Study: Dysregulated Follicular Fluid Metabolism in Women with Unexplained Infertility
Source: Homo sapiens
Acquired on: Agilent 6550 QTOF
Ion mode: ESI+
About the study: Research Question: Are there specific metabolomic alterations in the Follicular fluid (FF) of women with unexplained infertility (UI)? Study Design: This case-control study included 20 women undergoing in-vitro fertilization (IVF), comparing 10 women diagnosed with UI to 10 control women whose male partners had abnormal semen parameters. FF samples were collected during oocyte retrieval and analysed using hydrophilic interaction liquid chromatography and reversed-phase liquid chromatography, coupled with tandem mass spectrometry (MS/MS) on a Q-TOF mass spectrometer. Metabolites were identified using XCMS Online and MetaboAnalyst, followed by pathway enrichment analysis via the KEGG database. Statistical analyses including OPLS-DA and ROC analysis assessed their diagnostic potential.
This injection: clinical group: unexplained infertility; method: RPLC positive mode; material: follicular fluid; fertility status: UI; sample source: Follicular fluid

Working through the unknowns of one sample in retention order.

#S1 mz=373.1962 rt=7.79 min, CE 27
109.063 ... 100
183.112 ... 15
192.090 ... 13
193.096 ... 22
195.115 ... 21 (C15H15+ (C5H15NaO5 lost))
221.091 ... 12
221.129 ... 11
235.144 ... 53
249.124 ... 26
253.156 ... 26 (C18H21O+ (C2H9NaO4 lost))
263.141 ... 16 (C19H19O+ (CH11NaO4 lost))
268.261 ... 14
281.148 ... 21 (C17H22NaO2+ (C3H8O3 lost))
315.225 ... 29
Result: Ion formula probably C20H30NaO5+.

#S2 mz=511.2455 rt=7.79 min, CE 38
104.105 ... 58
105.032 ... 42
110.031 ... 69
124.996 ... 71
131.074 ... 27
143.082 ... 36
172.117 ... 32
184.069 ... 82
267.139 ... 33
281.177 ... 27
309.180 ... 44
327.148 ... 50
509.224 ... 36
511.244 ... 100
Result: Small ions: 172.117 C6H14N5O+, 104.105 C5H14NO+. Commonly read as 104.105 (choline), though other structures fit. No formula scored well. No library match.

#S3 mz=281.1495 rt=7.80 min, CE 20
105.069 ... 41 (C8H9+ (C9H13NaO2 lost))
115.050 ... 27
155.082 ... 25
157.098 ... 38
171.076 ... 35 (C10H12NaO+ (C7H10O lost))
179.083 ... 65
181.097 ... 24
183.114 ... 27
193.099 ... 100 (C15H13+ (C2H9NaO2 lost))
207.114 ... 100
221.129 ... 27
235.147 ... 53
253.152 ... 28
281.148 ... 53 (C17H22NaO2+ precursor)
Result: Ion formula probably C17H22NaO2+.

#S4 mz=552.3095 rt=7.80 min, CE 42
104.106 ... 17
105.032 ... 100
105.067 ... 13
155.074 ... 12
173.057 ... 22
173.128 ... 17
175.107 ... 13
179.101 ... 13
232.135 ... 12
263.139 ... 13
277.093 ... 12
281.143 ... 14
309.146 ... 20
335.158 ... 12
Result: Small ions: 104.106 C5H14NO+. Commonly read as 104.106 (choline), though other structures fit. No formula scored well. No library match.

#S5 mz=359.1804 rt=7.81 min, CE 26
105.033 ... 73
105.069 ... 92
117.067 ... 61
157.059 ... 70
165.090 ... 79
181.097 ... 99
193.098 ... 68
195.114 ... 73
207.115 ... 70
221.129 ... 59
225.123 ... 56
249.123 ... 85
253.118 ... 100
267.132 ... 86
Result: Small ions: 157.059 C6H9N2O3+, 105.069 C8H9+. Formula candidates: C19H28NaO5+ (score 0.10, explains 82%). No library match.

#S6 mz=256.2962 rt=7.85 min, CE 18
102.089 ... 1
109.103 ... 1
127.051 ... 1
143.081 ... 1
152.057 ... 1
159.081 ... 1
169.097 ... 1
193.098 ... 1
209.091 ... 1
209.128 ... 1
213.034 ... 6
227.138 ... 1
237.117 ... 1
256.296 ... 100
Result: No formula scored well. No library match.

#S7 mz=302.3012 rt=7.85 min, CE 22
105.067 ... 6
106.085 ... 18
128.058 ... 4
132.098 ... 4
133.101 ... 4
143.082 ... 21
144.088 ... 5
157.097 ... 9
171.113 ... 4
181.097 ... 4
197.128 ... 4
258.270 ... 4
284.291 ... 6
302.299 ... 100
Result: Mass differences fit H2O to 284.291. No formula scored well. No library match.

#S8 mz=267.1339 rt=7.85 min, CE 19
119.082 ... 32
129.066 ... 31
167.080 ... 39
179.082 ... 71
181.098 ... 45
185.093 ... 32 (C11H14NaO+ (C5H6O lost))
193.097 ... 87
194.104 ... 51
195.114 ... 45
197.093 ... 47 (C12H14NaO+ (C4H6O lost))
207.113 ... 45
221.131 ... 52
239.141 ... 44
267.133 ... 100 (C16H20NaO2+ precursor)
Result: Ion formula probably C16H20NaO2+.
